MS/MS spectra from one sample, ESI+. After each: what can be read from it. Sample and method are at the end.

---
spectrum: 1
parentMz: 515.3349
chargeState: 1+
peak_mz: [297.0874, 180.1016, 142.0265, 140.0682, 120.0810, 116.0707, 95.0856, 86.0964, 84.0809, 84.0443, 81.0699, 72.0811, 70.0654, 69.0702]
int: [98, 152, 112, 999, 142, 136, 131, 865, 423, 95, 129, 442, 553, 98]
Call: Fragments with one fitting formula: 116.0707 C5H10NO2+, 95.0856 C7H11+, 86.0964 C5H12N+, 84.0809 C5H10N+, 84.0443 C4H6NO+, 81.0699 C6H9+, 72.0811 C4H10N+, 70.0654 C4H8N+, 69.0702 C5H9+. Often a marker: 86.0964 (leucine or isoleucine immonium), 84.0809 (lysine or pipecolate immonium), 70.0654 (proline immonium); isomers are possible. It comes off at 3.3 min.

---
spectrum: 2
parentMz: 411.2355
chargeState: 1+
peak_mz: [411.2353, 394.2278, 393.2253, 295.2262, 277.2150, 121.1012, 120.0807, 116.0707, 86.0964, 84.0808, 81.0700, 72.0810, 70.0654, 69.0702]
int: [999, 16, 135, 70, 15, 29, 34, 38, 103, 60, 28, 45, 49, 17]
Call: Losses from the precursor: H2O to 393.2253. Fragments with one fitting formula: 121.1012 C9H13+, 116.0707 C5H10NO2+, 86.0964 C5H12N+, 84.0808 C5H10N+, 81.0700 C6H9+, 72.0810 C4H10N+, 70.0654 C4H8N+, 69.0702 C5H9+. Often a marker: 86.0964 (leucine or isoleucine immonium), 84.0808 (lysine or pipecolate immonium), 70.0654 (proline immonium); isomers are possible. It comes off at 3.0 min.

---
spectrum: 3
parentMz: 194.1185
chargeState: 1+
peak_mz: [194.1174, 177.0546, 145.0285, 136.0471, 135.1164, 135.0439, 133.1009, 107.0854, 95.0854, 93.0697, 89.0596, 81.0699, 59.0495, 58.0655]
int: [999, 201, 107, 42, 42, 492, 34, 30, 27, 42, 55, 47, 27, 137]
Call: Tentative composition C11H16NO2+. It comes off at 3.2 min.
Peaks:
194.1174 precursor
135.1164 C10H15+ (CHNO2 lost)
135.0439 C8H7O2+ (C3H9N lost)
133.1009 C10H13+ (CH3NO2 lost)
107.0854 C8H11+ (C3H5NO2 lost)
95.0854 C7H11+ (C4H5NO2 lost)
93.0697 C7H9+ (C4H7NO2 lost)
81.0699 C6H9+ (C5H7NO2 lost)
59.0495 C3H7O+ (C8H9NO lost)
58.0655 C3H8N+ (C8H8O2 lost)
Chance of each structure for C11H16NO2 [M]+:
(4-carboxyphenyl)methyl-trimethylazanium, C[N+](C)(C)Cc1ccc(C(=O)O)cc1 0.16
none of these 0.84

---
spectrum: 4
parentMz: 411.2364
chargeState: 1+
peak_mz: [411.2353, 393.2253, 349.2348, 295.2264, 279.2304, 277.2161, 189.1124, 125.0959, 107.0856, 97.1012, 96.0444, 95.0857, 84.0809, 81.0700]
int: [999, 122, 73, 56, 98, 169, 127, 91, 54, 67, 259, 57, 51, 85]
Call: Losses from the precursor: H2O to 393.2253. Fragments with one fitting formula: 107.0856 C8H11+, 97.1012 C7H13+, 95.0857 C7H11+, 84.0809 C5H10N+, 81.0700 C6H9+. Often a marker: 84.0809 (lysine or pipecolate immonium); isomers are possible. Ranked ion formulas (unconfirmed): C23H31N4O3+ 0.15. It comes off at 3.2 min.

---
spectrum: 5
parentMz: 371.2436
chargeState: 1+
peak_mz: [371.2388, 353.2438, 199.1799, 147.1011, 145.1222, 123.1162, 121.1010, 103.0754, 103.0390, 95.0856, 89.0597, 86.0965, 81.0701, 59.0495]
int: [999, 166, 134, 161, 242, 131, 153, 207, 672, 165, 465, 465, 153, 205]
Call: Fragments with one fitting formula: 121.1010 C9H13+, 103.0390 C4H7O3+, 95.0856 C7H11+, 89.0597 C4H9O2+, 86.0965 C5H12N+, 81.0701 C6H9+, 59.0495 C3H7O+. Often a marker: 89.0597 (polyethylene glycol unit), 86.0965 (leucine or isoleucine immonium); isomers are possible. It comes off at 3.2 min.

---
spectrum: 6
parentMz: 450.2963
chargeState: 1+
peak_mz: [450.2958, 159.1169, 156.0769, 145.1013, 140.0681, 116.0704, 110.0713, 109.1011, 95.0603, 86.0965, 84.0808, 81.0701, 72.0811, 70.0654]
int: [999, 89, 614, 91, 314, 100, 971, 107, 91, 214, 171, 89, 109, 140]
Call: Composition C24H40N3O5+; not identified further. Likely class: Carboxylic acids and derivatives. A better scan would help confirm this. It comes off at 3.2 min.
Peaks:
450.2958 precursor
159.1169 C12H15+
156.0769 C6H10N3O2+
145.1013 C11H13+
116.0704 C5H10NO2+
110.0713 C5H8N3+
109.1011 C8H13+
95.0603 C5H7N2+
86.0965 C5H12N+
84.0808 C5H10N+
81.0701 C6H9+
72.0811 C4H10N+
70.0654 C4H8N+

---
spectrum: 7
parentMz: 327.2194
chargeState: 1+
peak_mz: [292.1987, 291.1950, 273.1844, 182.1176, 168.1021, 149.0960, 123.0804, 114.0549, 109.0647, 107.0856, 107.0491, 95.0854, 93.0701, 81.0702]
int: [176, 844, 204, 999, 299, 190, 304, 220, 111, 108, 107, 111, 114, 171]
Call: Fragments with one fitting formula: 114.0549 C5H8NO2+, 107.0856 C8H11+, 95.0854 C7H11+, 93.0701 C7H9+, 81.0702 C6H9+. It comes off at 3.2 min.

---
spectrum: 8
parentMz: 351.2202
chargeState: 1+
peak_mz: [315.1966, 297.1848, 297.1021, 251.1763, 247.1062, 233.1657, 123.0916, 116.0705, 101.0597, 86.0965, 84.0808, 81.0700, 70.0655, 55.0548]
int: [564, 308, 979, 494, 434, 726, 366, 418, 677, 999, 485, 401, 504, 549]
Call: Fragments with one fitting formula: 123.0916 C7H11N2+, 116.0705 C5H10NO2+, 86.0965 C5H12N+, 84.0808 C5H10N+, 81.0700 C6H9+, 70.0655 C4H8N+, 55.0548 C4H7+. Often a marker: 86.0965 (leucine or isoleucine immonium), 84.0808 (lysine or pipecolate immonium), 70.0655 (proline immonium); isomers are possible. It comes off at 2.8 min.

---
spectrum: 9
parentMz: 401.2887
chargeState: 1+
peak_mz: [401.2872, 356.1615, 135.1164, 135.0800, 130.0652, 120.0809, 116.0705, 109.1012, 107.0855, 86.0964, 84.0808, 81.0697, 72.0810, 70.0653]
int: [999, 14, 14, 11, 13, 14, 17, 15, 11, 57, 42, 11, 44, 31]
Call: Fragments with one fitting formula: 135.1164 C10H15+, 130.0652 C9H8N+, 116.0705 C5H10NO2+, 109.1012 C8H13+, 107.0855 C8H11+, 86.0964 C5H12N+, 84.0808 C5H10N+, 81.0697 C6H9+, 72.0810 C4H10N+, 70.0653 C4H8N+. Often a marker: 130.0652 (indole methylene), 86.0964 (leucine or isoleucine immonium), 84.0808 (lysine or pipecolate immonium); isomers are possible. It comes off at 3.2 min.

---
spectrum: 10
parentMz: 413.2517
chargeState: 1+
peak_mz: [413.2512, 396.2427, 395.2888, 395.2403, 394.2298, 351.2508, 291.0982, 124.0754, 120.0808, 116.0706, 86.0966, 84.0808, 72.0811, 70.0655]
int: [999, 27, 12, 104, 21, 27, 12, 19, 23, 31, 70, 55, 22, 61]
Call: Losses from the precursor: H2O to 395.2403. Fragments with one fitting formula: 116.0706 C5H10NO2+, 86.0966 C5H12N+, 84.0808 C5H10N+, 72.0811 C4H10N+, 70.0655 C4H8N+. Often a marker: 86.0966 (leucine or isoleucine immonium), 84.0808 (lysine or pipecolate immonium), 70.0655 (proline immonium); isomers are possible. It comes off at 3.0 min.

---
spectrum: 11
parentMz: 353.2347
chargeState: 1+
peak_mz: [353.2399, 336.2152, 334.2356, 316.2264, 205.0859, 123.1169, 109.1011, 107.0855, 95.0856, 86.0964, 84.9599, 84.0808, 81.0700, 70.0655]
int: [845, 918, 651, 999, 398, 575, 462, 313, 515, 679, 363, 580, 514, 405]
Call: Fragments with one fitting formula: 123.1169 C9H15+, 109.1011 C8H13+, 107.0855 C8H11+, 95.0856 C7H11+, 86.0964 C5H12N+, 84.0808 C5H10N+, 81.0700 C6H9+, 70.0655 C4H8N+. Often a marker: 86.0964 (leucine or isoleucine immonium), 84.0808 (lysine or pipecolate immonium), 70.0655 (proline immonium); isomers are possible. It comes off at 3.0 min.

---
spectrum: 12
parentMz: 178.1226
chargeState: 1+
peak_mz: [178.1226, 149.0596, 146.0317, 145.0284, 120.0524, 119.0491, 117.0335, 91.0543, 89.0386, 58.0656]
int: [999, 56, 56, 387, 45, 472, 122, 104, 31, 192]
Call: Ion C11H16NO+, likely [M]+ of C11H16NO; structure open. It comes off at 3.4 min.
Peaks:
178.1226 precursor
119.0491 C8H7O+ (C3H9N lost)
91.0543 C7H7+ (C4H9NO lost)
89.0386 C7H5+ (C4H11NO lost)
58.0656 C3H8N+ (C8H8O lost)
Chance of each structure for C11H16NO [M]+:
(3-formylphenyl)methyl-trimethylazanium, C[N+](C)(C)Cc1cccc(C=O)c1 0.22
trimethyl(phenacyl)azanium, C[N+](C)(C)CC(=O)c1ccccc1 0.17
(2-formylphenyl)methyl-trimethylazanium, C[N+](C)(C)Cc1ccccc1C=O 0.10
(4-formylphenyl)methyl-trimethylazanium, C[N+](C)(C)Cc1ccc(C=O)cc1 0.04
none of these 0.47

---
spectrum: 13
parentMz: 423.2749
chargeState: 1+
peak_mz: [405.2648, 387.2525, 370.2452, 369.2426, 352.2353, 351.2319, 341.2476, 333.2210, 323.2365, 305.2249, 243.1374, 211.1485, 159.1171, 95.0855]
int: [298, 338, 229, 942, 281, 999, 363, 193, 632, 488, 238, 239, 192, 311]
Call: Losses from the precursor: H2O to 405.2648, 2 H2O to 387.2525, 3 H2O to 369.2426. Fragments with one fitting formula: 159.1171 C12H15+, 95.0855 C7H11+. It comes off at 3.2 min.

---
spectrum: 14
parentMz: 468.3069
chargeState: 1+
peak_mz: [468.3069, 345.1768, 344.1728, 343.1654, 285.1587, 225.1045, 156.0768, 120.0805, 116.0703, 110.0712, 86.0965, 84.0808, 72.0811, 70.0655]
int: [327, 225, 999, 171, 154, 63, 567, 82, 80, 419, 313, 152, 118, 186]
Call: Tentative composition C24H42N3O6+. A better scan would help confirm this. It comes off at 2.9 min.
Peaks:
468.3069 precursor
285.1587 C14H23NO5+•
156.0768 C6H10N3O2+
116.0703 C5H10NO2+
110.0712 C5H8N3+
86.0965 C5H12N+
84.0808 C5H10N+
72.0811 C4H10N+
70.0655 C4H8N+

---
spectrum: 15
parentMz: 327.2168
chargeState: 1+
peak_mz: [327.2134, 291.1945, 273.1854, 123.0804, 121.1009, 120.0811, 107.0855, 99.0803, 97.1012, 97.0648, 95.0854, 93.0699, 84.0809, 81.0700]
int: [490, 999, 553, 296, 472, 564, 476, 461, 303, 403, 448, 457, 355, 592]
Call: Losses from the precursor: 2 H2O to 291.1945, 3 H2O to 273.1854. Fragments with one fitting formula: 121.1009 C9H13+, 107.0855 C8H11+, 97.1012 C7H13+, 95.0854 C7H11+, 93.0699 C7H9+, 84.0809 C5H10N+, 81.0700 C6H9+. Often a marker: 84.0809 (lysine or pipecolate immonium); isomers are possible. It comes off at 3.0 min.

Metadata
Organism or sample type: Mus musculus
Acquired on: Q Exactive
Run details: material: feces; method: C18 UHPLC, Q Exactive, positive mode; strain: C57BL/6N
Data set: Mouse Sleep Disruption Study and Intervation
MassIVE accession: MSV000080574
